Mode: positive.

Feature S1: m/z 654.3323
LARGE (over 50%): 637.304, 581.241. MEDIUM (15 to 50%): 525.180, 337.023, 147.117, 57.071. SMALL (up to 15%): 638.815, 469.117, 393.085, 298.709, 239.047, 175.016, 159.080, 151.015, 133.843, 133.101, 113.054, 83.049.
Mass differences fit NH3 to 637.304. [M+NH4]+ of C33H50O8P2; best candidate, uncertain: CC(C)(C)c1ccc(OP2(=O)OCC3(CO2)COP(=O)(Oc2ccc(C(C)(C)C)cc2C(C)(C)C)OC3)c(C(C)(C)C)c1. Estimated probability 0.51. Retention time: 6.0 min.
Chance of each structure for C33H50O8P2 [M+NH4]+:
  CC(C)(C)c1ccc(OP2(=O)OCC3(CO2)COP(=O)(Oc2ccc(C(C)(C)C)cc2C(C)(C)C)OC3)c(C(C)(C)C)c1: 51%
  not listed: 49%

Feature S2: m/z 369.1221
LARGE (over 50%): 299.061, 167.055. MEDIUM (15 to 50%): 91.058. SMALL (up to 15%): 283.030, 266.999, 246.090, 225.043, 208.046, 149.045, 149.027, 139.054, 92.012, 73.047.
Likely siloxane background ion. Estimated probability 0.95. Retention time: 6.3 min.

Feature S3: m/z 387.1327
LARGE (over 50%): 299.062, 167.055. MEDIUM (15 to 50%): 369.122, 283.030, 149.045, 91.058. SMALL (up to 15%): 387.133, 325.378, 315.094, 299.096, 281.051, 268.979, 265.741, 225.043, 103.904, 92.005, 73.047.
Likely siloxane background ion. Estimated probability 0.95. Retention time: 6.4 min.

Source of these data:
Mass spectrometer: LTQ Orbitrap
Preparation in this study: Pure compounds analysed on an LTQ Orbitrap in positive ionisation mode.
Method: LTQ Orbitrap, positive mode
Material: pure plant-derived natural compound
Run type: standard
Project: MSMS-Chooser-[PF021361-STds]
Repository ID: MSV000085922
